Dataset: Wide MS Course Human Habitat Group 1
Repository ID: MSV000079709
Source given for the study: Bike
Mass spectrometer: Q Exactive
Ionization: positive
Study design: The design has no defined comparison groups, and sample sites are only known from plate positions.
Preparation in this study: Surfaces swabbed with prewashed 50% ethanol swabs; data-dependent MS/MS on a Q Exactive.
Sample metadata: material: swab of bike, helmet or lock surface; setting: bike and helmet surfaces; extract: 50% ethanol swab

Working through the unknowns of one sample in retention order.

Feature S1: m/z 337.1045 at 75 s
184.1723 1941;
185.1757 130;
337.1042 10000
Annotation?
Ion formula C18H18NaO5+; adduct and structure open. Another ion of the same compound would help confirm this.

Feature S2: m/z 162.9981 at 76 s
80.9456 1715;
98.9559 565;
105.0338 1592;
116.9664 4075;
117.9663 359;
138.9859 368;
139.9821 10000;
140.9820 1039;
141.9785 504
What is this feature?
Likely inorganic or metal-containing ion.

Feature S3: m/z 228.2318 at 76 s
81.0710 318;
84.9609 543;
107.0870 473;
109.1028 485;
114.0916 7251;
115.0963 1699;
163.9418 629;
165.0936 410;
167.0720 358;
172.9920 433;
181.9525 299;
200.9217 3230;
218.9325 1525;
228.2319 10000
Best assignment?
Likely inorganic or metal-containing ion. A better scan would help confirm this.

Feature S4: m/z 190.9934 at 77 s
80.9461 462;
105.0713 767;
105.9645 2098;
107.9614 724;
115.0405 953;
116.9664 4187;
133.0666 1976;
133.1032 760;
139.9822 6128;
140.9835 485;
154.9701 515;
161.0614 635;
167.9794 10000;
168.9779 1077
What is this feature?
Likely inorganic or metal-containing ion.

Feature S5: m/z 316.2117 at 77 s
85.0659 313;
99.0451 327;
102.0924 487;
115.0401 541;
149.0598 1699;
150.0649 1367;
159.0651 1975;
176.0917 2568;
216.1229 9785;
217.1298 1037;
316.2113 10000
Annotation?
[M+H]+ of C16H29NO5; a weak lead is COC(=O)CCC(=O)OCCN1C(C)(C)CC(O)CC1(C)C or something close to it.
Structure candidates for C16H29NO5 [M+H]+, most likely first: COC(=O)CCC(=O)OCCN1C(C)(C)CC(O)CC1(C)C, p=0.41; C=C(CC(=O)OC)OOCCN1C(C)(C)CC(O)CC1(C)C, p=0.07; COC(=O)CCC(=O)OCCN1C(C)(C)CCC(O)C1(C)C, p=0.05; other, p=0.47
Peaks: 316.2113 = C16H30NO5+ precursor; 216.1229 = C10H18NO4+ (loss of C6H12O); 176.0917 = C7H14NO4+ (loss of C9H16O); 159.0651 = C7H11O4+ (loss of C9H19NO); 149.0598 = C9H9O2+ (loss of C7H21NO3); 115.0401 = C5H7O3+; 102.0924 = C5H12NO+

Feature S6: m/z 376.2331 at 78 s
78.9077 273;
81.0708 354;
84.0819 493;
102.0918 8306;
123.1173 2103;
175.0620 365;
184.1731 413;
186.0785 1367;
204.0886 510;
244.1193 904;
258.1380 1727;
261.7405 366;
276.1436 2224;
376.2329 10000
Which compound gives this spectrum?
Fragments with one fitting formula: 123.1173 C9H15+, 102.0918 C5H12NO+.

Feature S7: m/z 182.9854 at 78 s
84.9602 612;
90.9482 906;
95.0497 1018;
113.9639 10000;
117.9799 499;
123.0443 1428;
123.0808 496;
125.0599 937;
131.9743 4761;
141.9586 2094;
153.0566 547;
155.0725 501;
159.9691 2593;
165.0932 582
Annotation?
Reads as iron adduct ion (FeC5H7N2O2+). A better scan would help confirm this.

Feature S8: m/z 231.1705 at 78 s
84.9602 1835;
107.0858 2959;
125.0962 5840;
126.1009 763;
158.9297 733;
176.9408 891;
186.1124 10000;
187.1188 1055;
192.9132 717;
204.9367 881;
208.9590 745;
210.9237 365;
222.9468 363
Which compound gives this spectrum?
Ion formula probably C11H23N2O3+.
Peaks: 186.1124 = C9H16NO3+ (loss of C2H7N); 125.0962 = C8H13O+ (loss of C3H10N2O2); 107.0858 = C8H11+ (loss of C3H12N2O3)

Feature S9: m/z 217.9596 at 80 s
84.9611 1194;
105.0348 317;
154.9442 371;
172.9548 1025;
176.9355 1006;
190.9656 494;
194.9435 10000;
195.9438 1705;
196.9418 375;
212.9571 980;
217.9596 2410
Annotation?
Likely inorganic or metal-containing ion.

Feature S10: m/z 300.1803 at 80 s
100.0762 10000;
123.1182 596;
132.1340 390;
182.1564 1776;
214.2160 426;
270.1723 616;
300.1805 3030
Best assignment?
Fragments with one fitting formula: 100.0762 C5H10NO+. Ranked ion formulas (unconfirmed): C15H26NO5+ (43% of fragment height).

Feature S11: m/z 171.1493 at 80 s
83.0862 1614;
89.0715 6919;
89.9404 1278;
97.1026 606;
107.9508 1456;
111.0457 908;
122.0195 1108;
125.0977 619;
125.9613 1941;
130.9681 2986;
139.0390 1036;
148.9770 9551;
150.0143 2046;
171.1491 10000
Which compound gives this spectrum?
Ion formula probably C9H19N2O+. Some main peaks are unassigned, so the spectrum may be mixed.

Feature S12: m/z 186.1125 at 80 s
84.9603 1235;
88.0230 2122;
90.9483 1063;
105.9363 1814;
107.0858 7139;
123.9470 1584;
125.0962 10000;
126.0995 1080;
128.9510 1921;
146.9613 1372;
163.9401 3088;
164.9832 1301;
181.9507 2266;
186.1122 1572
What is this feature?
Ion formula probably C9H16NO3+. Some main peaks are unassigned, so the spectrum may be mixed.

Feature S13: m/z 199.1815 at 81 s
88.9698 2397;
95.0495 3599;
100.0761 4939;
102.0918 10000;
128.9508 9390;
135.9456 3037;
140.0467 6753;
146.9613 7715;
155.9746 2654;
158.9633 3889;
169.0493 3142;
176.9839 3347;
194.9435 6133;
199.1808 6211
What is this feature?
Fragments with one fitting formula: 102.0918 C5H12NO+, 100.0761 C5H10NO+.

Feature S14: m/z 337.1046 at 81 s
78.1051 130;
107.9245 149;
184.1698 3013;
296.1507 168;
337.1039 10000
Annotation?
Ion formula probably C18H18NaO5+.

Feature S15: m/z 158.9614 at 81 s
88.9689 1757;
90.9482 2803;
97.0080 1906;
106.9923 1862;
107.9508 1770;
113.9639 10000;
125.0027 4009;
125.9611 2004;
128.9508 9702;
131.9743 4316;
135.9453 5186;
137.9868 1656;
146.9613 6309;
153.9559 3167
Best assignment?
Likely inorganic or metal-containing ion.

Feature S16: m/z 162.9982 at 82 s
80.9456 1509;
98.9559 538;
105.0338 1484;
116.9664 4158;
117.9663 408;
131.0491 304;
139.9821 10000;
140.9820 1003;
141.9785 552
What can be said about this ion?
Likely inorganic or metal-containing ion.

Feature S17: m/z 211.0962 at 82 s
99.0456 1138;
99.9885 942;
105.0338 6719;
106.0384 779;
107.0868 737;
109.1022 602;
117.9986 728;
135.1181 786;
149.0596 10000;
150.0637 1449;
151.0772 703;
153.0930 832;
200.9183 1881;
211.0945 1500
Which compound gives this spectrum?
[M+H]+ of C11H14O4; a weak lead is 2-(2-Hydroxyethoxy)ethyl benzoate, O=C(OCCOCCO)c1ccccc1 or something close to it. Class: Benzene and substituted derivatives.
Structure candidates for C11H14O4 [M+H]+, most likely first: 2-(2-Hydroxyethoxy)ethyl benzoate, O=C(OCCOCCO)c1ccccc1, p=0.43; other, p=0.57
Peaks: 149.0596 = C9H9O2+ (loss of C2H6O2); 109.1022 = C8H13+ (loss of C3H2O4); 107.0868 = C8H11+ (loss of C3H4O4); 105.0338 = C7H5O+ (loss of C4H10O3)

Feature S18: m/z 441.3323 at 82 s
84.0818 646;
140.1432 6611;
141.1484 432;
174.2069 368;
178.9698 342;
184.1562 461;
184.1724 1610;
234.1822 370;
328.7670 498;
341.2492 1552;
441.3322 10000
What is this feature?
Fragments with one fitting formula: 140.1432 C9H18N+. Ranked ion formulas (unconfirmed): C24H45N2O5+ (39% of fragment height).

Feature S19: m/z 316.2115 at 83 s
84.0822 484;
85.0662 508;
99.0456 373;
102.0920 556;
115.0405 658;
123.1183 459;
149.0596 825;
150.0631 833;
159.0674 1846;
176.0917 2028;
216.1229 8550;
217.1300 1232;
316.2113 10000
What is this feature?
C16H30NO5+; most likely C16H29NO5 as [M+H]+. No structure assigned. A better scan would help confirm this.
Structure candidates for C16H29NO5 [M+H]+, most likely first: COC(=O)CCC(=O)OCCN1C(C)(C)CC(O)CC1(C)C, p=0.44; C=C(CC(=O)OC)OOCCN1C(C)(C)CC(O)CC1(C)C, p=0.05; COC(=O)CCC(=O)OCCN1C(C)(C)CCC(O)C1(C)C, p=0.03; other, p=0.48
Peaks: 316.2113 = C16H30NO5+ precursor; 216.1229 = C10H18NO4+ (loss of C6H12O); 176.0917 = C7H14NO4+ (loss of C9H16O); 159.0674 = C10H9NO+•; 149.0596 = C9H9O2+ (loss of C7H21NO3); 102.0920 = C5H12NO+

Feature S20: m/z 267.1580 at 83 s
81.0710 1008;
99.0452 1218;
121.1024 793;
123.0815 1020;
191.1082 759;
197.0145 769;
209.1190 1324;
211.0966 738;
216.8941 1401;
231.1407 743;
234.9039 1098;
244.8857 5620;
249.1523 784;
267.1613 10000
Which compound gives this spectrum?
Ion formula probably C15H23O4+. This spectrum alone may not be enough to confirm it.

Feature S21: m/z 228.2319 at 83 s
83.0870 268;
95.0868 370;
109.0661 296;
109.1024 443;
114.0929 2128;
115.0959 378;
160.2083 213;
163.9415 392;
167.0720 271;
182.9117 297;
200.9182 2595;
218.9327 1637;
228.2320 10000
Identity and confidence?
Likely inorganic or metal-containing ion. A better scan would help confirm this.

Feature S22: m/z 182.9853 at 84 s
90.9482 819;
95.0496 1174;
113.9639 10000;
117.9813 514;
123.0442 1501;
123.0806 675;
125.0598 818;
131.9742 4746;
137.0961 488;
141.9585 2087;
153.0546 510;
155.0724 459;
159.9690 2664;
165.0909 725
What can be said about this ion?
Reads as iron adduct ion (FeC5H7N2O2+). A better scan would help confirm this.

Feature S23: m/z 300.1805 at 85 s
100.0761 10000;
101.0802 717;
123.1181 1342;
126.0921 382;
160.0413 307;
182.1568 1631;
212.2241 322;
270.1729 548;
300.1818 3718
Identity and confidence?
Fragments with one fitting formula: 100.0761 C5H10NO+. Ranked ion formulas (unconfirmed): C15H26NO5+ (40% of fragment height).

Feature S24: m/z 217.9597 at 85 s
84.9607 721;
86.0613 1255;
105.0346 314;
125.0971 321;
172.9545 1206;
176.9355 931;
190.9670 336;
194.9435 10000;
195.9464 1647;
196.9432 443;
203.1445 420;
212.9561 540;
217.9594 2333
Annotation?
Likely inorganic or metal-containing ion.

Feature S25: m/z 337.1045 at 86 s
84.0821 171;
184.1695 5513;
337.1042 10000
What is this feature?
Ion formula C18H18NaO5+; adduct and structure open. Another ion of the same compound would help confirm this.

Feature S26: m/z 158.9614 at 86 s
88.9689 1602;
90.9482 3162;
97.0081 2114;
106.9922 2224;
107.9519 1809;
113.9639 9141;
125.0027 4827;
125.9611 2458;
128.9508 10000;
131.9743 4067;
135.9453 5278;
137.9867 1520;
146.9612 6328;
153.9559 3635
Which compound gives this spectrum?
Likely inorganic or metal-containing ion.

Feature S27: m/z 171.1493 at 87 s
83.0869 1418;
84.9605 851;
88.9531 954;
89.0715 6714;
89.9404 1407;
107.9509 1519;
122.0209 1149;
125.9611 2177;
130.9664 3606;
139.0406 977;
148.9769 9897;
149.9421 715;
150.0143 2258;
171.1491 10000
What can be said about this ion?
Ion formula probably C9H19N2O+. Some main peaks are unassigned, so the spectrum may be mixed.

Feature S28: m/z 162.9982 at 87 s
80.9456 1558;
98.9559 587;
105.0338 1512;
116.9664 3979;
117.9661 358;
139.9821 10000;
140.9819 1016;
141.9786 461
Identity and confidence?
Likely inorganic or metal-containing ion.

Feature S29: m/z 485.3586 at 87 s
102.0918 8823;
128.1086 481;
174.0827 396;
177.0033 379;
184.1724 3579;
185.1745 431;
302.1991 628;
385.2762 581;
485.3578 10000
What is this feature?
C26H49N2O6+; most likely C26H48N2O6 as [M+H]+. No structure assigned. A better scan would help confirm this.
Structure candidates for C26H48N2O6 [M+H]+, most likely first: CC1(C)CC(OC(=O)CCC(=O)OC2CC(C)(C)N(CCO)C(C)(C)C2)CC(C)(C)N1CCO, p=0.44; CCON1C(C)(C)CC(OC(=O)CCC(=O)OC2CC(C)(C)N(OCC)C(C)(C)C2)CC1(C)C, p=0.05; other, p=0.51
Peaks: 485.3578 = C26H49N2O6+ precursor; 385.2762 = C25H37O3+ (loss of CH12N2O3); 102.0918 = C5H12NO+
